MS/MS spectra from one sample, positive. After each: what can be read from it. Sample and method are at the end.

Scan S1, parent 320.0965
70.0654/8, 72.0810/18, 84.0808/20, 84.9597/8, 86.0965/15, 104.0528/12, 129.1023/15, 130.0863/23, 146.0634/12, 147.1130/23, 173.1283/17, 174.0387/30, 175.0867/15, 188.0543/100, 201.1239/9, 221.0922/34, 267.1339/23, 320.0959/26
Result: C11H15N5NaO5+; most likely C11H15N5O5 as [M+Na]+. No structure assigned. This scan alone may not settle the call. (p = 0.75). Eluted at 29 s.
Fragment ions: 70.0654 C4H8N+ | 72.0810 C4H10N+ | 84.0808 C5H10N+ | 86.0965 C5H12N+ | 129.1023 C6H13N2O+ | 130.0863 C6H12NO2+ | 174.0387 C5H5N5NaO+ | 175.0867 C10H11N2O+ | 188.0543 C6H7N5NaO+ | 320.0959 C11H15N5NaO5+ (precursor)

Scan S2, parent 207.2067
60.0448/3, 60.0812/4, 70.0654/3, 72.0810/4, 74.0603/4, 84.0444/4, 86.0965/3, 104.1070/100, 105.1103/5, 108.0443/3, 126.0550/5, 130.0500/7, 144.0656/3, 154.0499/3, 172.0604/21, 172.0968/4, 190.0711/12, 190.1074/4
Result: Possibly a dimer of the ion at 104.1070. Low-mass fragments fit 104.1070 C5H14NO+. No confident formula. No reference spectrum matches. Eluted at 15 s.

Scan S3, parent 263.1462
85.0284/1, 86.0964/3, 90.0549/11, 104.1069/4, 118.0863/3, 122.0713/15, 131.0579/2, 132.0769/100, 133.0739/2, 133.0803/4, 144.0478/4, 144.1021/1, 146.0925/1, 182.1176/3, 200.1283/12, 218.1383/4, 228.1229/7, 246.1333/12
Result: [2M+H]+ of C4H9N3O2, probably Creatine, CN(CC(=O)O)C(=N)N. This ion alone may not settle the call. (p = 0.78). Eluted at 17 s.
Fragment ions: 90.0549 C3H8NO2+ | 104.1069 C5H14NO+ | 122.0713 C6H8N3+ | 132.0769 C4H10N3O2+

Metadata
Sample origin: Mus sp.
Acquired on: Q Exactive
Material: small intestine lumen contents
Study: Mice GI lumen contents
Repository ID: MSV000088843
